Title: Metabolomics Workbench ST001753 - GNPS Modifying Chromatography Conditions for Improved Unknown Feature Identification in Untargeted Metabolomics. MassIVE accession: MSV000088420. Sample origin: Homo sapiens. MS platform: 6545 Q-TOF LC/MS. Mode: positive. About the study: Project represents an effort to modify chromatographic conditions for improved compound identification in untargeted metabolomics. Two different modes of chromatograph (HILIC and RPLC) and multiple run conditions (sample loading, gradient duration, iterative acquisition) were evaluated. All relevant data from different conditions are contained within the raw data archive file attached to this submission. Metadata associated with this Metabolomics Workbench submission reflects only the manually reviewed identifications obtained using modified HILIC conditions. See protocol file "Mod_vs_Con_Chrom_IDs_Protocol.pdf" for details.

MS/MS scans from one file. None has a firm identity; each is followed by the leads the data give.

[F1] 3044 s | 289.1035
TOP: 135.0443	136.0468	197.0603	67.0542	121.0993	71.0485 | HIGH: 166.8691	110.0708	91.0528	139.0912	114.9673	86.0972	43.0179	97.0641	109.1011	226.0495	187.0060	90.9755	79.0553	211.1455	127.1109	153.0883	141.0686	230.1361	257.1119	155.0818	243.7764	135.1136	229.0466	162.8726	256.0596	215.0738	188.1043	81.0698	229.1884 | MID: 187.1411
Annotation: Fragments with one fitting formula: 109.1011 C8H13+, 86.0972 C5H12N+, 81.0698 C6H9+, 79.0553 C6H7+, 67.0542 C5H7+, 43.0179 C2H3O+. No formula scored well. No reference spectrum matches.

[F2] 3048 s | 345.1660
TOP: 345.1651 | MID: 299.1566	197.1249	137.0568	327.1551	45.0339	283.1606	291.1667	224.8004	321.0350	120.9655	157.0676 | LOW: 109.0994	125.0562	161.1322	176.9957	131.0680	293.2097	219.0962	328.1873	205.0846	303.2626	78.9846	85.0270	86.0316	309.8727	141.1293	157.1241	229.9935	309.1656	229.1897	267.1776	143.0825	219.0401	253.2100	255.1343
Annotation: Neutral losses: H2O to 327.1551. Fragments with one fitting formula: 161.1322 C12H17+, 45.0339 C2H5O+. No formula scored well. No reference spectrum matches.

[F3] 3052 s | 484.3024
TOP: 104.1070 [C5H14NO+]	184.0720 [C5H15NO4P+]	484.3022 [C22H47NO8P+ (precursor)] | MID: 466.2905 [C22H45NO7P+ (loss of H2O)] | LOW: 124.9982
Annotation: Tentatively the lipid LPC 14:0;O (C22H46NO8P, [M+H]+). Estimated probability 0.94.

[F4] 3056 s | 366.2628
TOP: 85.0285 [C4H5O2+] | HIGH: 366.2621 [C21H36NO4+ (precursor)]	60.0816 [C3H10N+] | MID: 163.1472 [C12H19+]	93.0702 [C7H9+]	121.1004 [C9H13+]	107.0852 [C8H11+] | LOW: 69.0696 [C5H9+]	187.1479 [C14H19+]	95.0860	81.0696	109.1013	97.1015	121.0659
Annotation: Tentatively the lipid CAR 14:3 (C21H35NO4, [M+H]+). Estimated probability 0.67.

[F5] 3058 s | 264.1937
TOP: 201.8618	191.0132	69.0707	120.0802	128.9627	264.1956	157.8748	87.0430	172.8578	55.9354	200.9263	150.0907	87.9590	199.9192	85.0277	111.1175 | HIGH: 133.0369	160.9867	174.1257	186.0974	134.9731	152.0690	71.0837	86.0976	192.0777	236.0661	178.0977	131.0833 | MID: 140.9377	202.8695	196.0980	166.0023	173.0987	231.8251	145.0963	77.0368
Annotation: Fragments with one fitting formula: 111.1175 C8H15+, 87.0430 C4H7O2+, 86.0976 C5H12N+, 69.0707 C5H9+. No formula scored well. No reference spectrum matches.

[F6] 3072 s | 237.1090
TOP: 195.1004 [C11H15O3+ (loss of C2H2O)] | MID: 163.0748 [C10H11O2+ (loss of C3H6O2)]	71.0498 [C4H7O+]	43.0549 [C3H7+]	165.0904 [C10H13O2+ (loss of C3H4O2)] | LOW: 153.0537 [C8H9O3+ (loss of C5H8O)]	135.0790	107.0853
Annotation: Likely formula C13H16O4 ([M+H]+, ion C13H17O4+). Estimated probability 0.83.

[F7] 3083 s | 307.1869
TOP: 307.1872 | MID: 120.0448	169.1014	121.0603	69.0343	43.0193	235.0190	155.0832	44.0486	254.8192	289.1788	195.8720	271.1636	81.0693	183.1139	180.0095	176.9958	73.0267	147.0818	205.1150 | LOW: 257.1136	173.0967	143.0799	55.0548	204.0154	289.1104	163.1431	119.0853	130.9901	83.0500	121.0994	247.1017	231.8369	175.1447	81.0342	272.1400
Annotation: Neutral losses: 2 H2O to 271.1636, C5H8O4 to 175.1447. Fragments with one fitting formula: 83.0500 C5H7O+, 55.0548 C4H7+, 44.0486 C2H6N+. No formula scored well. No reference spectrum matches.

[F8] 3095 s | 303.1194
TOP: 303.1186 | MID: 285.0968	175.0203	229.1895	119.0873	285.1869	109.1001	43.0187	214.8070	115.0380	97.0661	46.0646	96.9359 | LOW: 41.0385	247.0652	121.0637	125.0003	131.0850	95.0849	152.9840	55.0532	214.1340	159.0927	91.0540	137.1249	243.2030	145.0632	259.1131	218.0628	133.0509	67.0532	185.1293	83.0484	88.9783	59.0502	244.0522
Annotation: Tentative composition C15H20NaO5+.

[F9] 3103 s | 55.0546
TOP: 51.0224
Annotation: Tentative composition C4H7+. Possibly formed in the source.

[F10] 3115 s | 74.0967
TOP: 46.0656 [C2H8N+ (loss of C2H4)] | HIGH: 74.0959 [C4H12N+ (precursor)]	42.0344	56.9352 | MID: 44.0503 [C2H6N+ (loss of C2H6)]	57.0350 | LOW: 46.1952
Annotation: Tentative composition C4H12N+. Possibly formed in the source. Estimated probability 0.50.

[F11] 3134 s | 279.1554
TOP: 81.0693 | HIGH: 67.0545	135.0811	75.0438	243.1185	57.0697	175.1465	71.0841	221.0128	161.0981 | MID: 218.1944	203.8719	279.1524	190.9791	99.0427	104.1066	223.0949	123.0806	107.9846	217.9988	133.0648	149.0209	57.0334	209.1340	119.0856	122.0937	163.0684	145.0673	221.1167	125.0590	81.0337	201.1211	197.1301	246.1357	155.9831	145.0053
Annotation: Fragments with one fitting formula: 119.0856 C9H11+, 104.1066 C5H14NO+, 75.0438 C3H7O2+, 71.0841 C5H11+, 67.0545 C5H7+, 57.0697 C4H9+, 57.0334 C3H5O+. No formula scored well. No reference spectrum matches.

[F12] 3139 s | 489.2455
TOP: 199.0204 [C6H8NaO6+]	313.2120 [C19H30NaO2+]	489.2446 [C25H38NaO8+ (precursor)] | MID: 162.9991 [C6H4NaO4+]	314.2167	181.0089 [C6H6NaO5+]
Annotation: Likely Androsterone glucuronide, CC12CCC3C(CCC4CC(OC5OC(C(=O)O)C(O)C(O)C5O)CCC43C)C1CCC2=O or a close isomer (C25H38O8, [M+Na]+). Estimated probability 0.89.
Structure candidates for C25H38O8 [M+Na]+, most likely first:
  Androsterone glucuronide, CC12CCC3C(CCC4CC(OC5OC(C(=O)O)C(O)C(O)C5O)CCC43C)C1CCC2=O: 0.89
  5alpha-dihydrotestosterone 17-O-(beta-glucuronate), CC12CCC(=O)CC1CCC1C2CCC2(C)C(OC3OC(C(=O)O)C(O)C(O)C3O)CCC12: 0.05
  other: 0.06

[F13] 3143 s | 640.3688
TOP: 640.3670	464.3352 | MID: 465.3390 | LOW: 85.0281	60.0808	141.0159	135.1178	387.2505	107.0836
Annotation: Neutral losses: C6H8O6 to 464.3352. Fragments with one fitting formula: 60.0808 C3H10N+. No formula scored well. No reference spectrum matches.

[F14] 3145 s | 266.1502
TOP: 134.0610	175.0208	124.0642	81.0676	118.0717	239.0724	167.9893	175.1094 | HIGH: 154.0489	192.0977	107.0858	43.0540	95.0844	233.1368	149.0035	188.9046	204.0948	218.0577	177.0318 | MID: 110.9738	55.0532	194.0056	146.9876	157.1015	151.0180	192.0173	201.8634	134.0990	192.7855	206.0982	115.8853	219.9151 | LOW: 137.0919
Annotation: Fragments with one fitting formula: 157.1015 C12H13+, 107.0858 C8H11+, 55.0532 C4H7+, 43.0540 C3H7+. No formula scored well. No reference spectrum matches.

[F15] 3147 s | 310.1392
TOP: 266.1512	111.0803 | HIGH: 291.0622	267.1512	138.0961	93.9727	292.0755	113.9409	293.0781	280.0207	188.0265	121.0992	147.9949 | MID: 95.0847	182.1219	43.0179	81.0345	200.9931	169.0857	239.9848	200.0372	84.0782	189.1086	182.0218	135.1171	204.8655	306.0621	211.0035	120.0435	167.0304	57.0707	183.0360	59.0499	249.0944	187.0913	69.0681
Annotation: Ion formula C17H21NNaO3+; adduct and structure open. Another ion of the same compound would help confirm this. Some main peaks are unassigned, so the spectrum may be mixed.

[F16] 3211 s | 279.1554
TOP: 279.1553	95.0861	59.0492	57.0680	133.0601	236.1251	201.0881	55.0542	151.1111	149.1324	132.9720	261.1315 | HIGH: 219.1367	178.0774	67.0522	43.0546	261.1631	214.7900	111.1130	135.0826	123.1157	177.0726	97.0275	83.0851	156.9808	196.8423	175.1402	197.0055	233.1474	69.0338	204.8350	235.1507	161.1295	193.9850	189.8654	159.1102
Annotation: Fragments with one fitting formula: 149.1324 C11H17+, 95.0861 C7H11+, 83.0851 C6H11+, 59.0492 C3H7O+, 55.0542 C4H7+, 43.0546 C3H7+. No formula scored well. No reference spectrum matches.
